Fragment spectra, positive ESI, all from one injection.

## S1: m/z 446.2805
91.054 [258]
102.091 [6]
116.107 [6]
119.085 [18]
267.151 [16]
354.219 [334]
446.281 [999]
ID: Tentatively Strepthonium A, CC(C)(C)CC(C)(C)c1ccc(OCCOCC[N+](C)(C)Cc2ccccc2)c(Cl)c1 (C27H41ClNO2, [M]+). Likely class: Benzene and substituted derivatives. Estimated probability 0.65. Observed at 323 s.
Annotated peaks: 91.054 C7H7+; 119.085 C9H11+; 267.151 C16H24ClO+; 354.219 C20H33ClNO2+ loss of C7H8; 446.281 precursor
Structure candidates for C27H41ClNO2 [M]+, most likely first: Strepthonium A, CC(C)(C)CC(C)(C)c1ccc(OCCOCC[N+](C)(C)Cc2ccccc2)c(Cl)c1: 65%; other: 35%

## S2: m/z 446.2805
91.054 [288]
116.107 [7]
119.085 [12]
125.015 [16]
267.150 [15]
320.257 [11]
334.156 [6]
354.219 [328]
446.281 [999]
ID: Tentatively Strepthonium A, CC(C)(C)CC(C)(C)c1ccc(OCCOCC[N+](C)(C)Cc2ccccc2)c(Cl)c1 (C27H41ClNO2, [M]+). Likely class: Benzene and substituted derivatives. Estimated probability 0.65. Observed at 317 s.
Annotated peaks: 91.054 C7H7+; 125.015 C7H6Cl+; 267.150 C16H24ClO+; 354.219 C20H33ClNO2+ loss of C7H8; 446.281 precursor
Structure candidates for C27H41ClNO2 [M]+, most likely first: Strepthonium A, CC(C)(C)CC(C)(C)c1ccc(OCCOCC[N+](C)(C)Cc2ccccc2)c(Cl)c1: 65%; other: 35%

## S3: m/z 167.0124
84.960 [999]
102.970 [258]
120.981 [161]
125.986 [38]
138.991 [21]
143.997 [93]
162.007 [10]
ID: Likely inorganic or metal-containing ion. Estimated probability 0.80. Observed at 344 s.

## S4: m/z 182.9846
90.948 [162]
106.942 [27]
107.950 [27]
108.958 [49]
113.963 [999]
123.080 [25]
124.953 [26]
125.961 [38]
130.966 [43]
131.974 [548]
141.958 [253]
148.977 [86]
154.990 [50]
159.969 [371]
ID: Likely inorganic or metal-containing ion. Estimated probability 0.80. Observed at 335 s.

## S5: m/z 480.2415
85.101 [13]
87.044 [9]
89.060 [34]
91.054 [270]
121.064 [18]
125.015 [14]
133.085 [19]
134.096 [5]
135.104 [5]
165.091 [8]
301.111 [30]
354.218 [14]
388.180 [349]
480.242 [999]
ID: Ranked ion formulas (unconfirmed): C21H38NO11+ (90% of fragment height). Under C21H38NO11+: fragments: 388.180 C14H30NO11+, 301.111 C10H21O10+, 133.085 C6H13O3+, 121.064 C8H9O+, 91.054 C7H7+, 89.060 C4H9O2+. Observed at 328 s.

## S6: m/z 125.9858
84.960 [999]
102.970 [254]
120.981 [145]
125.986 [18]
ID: Reads as calcium adduct ion (CaC3H4NO2+). Estimated probability 0.65. Observed at 335 s.

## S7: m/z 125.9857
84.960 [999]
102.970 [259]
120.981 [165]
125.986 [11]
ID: Reads as calcium adduct ion (CaC3H4NO2+). Estimated probability 0.65. Observed at 322 s.

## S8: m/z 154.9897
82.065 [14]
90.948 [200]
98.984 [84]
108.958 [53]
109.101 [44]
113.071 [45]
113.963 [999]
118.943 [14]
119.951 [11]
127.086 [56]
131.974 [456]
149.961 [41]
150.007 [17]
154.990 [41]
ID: Likely inorganic or metal-containing ion. Estimated probability 0.80. Observed at 314 s.

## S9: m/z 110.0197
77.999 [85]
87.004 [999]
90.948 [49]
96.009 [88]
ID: Reads as magnesium adduct ion (MgC2H4N3O+). Estimated probability 0.92. Observed at 337 s.

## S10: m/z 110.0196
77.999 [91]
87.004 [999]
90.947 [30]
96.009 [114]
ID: Reads as magnesium adduct ion (MgC2H4N3O+). Estimated probability 0.92. Observed at 355 s.

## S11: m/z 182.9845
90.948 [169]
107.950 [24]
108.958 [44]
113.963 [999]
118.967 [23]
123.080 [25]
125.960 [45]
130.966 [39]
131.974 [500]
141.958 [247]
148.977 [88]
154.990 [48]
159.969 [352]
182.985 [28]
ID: Likely inorganic or metal-containing ion. Estimated probability 0.80. Observed at 329 s.

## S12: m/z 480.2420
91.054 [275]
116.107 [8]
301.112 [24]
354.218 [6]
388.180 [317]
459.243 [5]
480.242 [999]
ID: Ranked ion formulas (unconfirmed): C21H38NO11+ (90% of fragment height). Under C21H38NO11+: fragment formulas: 388.180 C14H30NO11+, 301.112 C10H21O10+, 91.054 C7H7+. Observed at 334 s.

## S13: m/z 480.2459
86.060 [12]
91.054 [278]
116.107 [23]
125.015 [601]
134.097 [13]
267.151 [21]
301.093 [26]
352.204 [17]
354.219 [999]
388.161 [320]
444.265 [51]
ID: Ion formula probably C25H36NO8+. What was isolated is the M+2 isotope of that ion. Estimated probability 0.58. Observed at 316 s.

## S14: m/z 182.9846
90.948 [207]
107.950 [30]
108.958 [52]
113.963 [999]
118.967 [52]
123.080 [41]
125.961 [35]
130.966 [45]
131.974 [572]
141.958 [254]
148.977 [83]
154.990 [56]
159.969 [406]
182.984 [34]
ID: Likely inorganic or metal-containing ion. Estimated probability 0.80. Observed at 353 s.

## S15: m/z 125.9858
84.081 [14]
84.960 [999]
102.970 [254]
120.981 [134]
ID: Reads as calcium adduct ion (CaC3H4NO2+). Estimated probability 0.65. Observed at 341 s.

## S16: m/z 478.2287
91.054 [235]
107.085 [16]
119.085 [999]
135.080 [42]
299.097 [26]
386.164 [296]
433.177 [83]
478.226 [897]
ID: By mass alone: 119.085 C9H11+, 91.054 C7H7+. Ranked ion formulas (unconfirmed): C21H36NO11+ (90% of fragment height). Observed at 320 s.

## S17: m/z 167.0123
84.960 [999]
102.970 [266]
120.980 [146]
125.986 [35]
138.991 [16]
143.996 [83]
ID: Likely inorganic or metal-containing ion. Estimated probability 0.80. Observed at 327 s.

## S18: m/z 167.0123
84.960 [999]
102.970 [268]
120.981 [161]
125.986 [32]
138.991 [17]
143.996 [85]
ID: Likely inorganic or metal-containing ion. Estimated probability 0.80. Observed at 320 s.

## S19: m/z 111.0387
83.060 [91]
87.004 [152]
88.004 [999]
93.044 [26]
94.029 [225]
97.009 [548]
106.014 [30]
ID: No annotation. Observed at 327 s.

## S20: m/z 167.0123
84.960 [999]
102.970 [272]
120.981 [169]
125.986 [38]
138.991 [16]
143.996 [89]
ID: Likely inorganic or metal-containing ion. Estimated probability 0.80. Observed at 350 s.

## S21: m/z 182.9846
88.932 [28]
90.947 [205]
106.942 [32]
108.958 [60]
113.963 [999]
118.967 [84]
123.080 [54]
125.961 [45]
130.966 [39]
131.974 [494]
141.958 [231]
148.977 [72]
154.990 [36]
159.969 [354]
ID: Likely inorganic or metal-containing ion. Estimated probability 0.80. Observed at 360 s.

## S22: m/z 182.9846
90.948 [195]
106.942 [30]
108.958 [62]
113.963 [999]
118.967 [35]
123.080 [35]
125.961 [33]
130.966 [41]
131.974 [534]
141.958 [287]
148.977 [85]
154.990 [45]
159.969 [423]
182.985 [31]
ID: Likely inorganic or metal-containing ion. Estimated probability 0.80. Observed at 341 s.

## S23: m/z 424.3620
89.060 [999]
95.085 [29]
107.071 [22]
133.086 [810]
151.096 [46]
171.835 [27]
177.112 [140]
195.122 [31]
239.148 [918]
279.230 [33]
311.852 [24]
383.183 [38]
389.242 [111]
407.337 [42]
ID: [M+NH4]+ of C22H46O6; probably Laureth-5, CCCCCCCCCCCCOCCOCCOCCOCCOCCO or a near isomer. Likely class: Organooxygen compounds. Estimated probability 0.77. Observed at 343 s.
Annotated peaks: 151.096 C6H15O4+; 239.148 C10H23O6+; 407.337 C22H47O6+ loss of NH3
Structure candidates for C22H46O6 [M+NH4]+, most likely first: Laureth-5, CCCCCCCCCCCCOCCOCCOCCOCCOCCO: 48%; CCCCCCCCCCC(C)OCCOCCOCCOCCOCCO: 17%; CCCCCCCCCC(CC)OCCOCCOCCOCCOCCO: 9%; CCCCCCCC(CCCC)OCCOCCOCCOCCOCCO: 4%; other: 22%

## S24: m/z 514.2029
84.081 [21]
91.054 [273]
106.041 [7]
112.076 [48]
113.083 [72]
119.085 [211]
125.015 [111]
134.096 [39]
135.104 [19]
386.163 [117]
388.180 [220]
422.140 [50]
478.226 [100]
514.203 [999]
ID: Mass differences fit HCl to 478.226. By mass alone: 134.096 C9H12N+, 119.085 C9H11+, 112.076 C6H10NO+, 91.054 C7H7+, 84.081 C5H10N+. Observed at 331 s.

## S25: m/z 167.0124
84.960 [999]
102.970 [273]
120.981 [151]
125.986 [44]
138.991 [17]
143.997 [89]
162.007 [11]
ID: Likely inorganic or metal-containing ion. Estimated probability 0.80. Observed at 338 s.

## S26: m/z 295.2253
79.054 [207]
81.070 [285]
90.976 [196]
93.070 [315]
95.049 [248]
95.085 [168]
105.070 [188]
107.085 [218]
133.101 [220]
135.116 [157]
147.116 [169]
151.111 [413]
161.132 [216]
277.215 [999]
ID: Tentatively the lipid FA 18:3;O (C18H30O3, [M+H]+). Estimated probability 0.54. Observed at 323 s.
Annotated peaks: 79.054 C6H7+; 81.070 C6H9+; 93.070 C7H9+; 95.049 C6H7O+; 95.085 C7H11+; 105.070 C8H9+; 107.085 C8H11+; 133.101 C10H13+; 135.116 C10H15+; 147.116 C11H15+; 151.111 C10H15O+; 161.132 C12H17+; 277.215 C18H29O2+ loss of H2O

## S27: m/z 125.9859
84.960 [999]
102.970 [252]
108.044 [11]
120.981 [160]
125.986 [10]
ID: Reads as calcium adduct ion (CaC3H4NO2+). Estimated probability 0.65. Observed at 347 s.

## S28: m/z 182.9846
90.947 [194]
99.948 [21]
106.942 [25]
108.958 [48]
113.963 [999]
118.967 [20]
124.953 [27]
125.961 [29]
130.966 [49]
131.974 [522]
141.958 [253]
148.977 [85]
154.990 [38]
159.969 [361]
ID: Likely inorganic or metal-containing ion. Estimated probability 0.80. Observed at 317 s.

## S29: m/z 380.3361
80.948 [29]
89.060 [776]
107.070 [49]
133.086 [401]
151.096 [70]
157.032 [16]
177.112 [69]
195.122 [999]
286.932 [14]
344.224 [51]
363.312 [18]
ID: Tentatively 3,6,9,12-Tetraoxatetracosan-1-ol, CCCCCCCCCCCCOCCOCCOCCOCCO or a related isomer (C20H42O5, [M+NH4]+). Likely class: Organooxygen compounds. Estimated probability 0.69. Observed at 344 s.
Annotated peaks: 107.070 C4H11O3+; 151.096 C6H15O4+; 195.122 C8H19O5+
Structure candidates for C20H42O5 [M+NH4]+, most likely first: 3,6,9,12-Tetraoxatetracosan-1-ol, CCCCCCCCCCCCOCCOCCOCCOCCO: 69%; 2-[2-[2-(2-dodecan-2-yloxyethoxy)ethoxy]ethoxy]ethanol, CCCCCCCCCCC(C)OCCOCCOCCOCCO: 9%; 2-[2-[2-(2-dodecan-3-yloxyethoxy)ethoxy]ethoxy]ethanol, CCCCCCCCCC(CC)OCCOCCOCCOCCO: 6%; other: 16%

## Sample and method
Organism or sample type: Homo sapiens
Acquired on: Q Exactive
Extract: methanol-water (1:1)
Method: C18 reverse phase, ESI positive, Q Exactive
Material: tooth powder
Clinical group: no disease reported
Title: phase2 1000 teeth
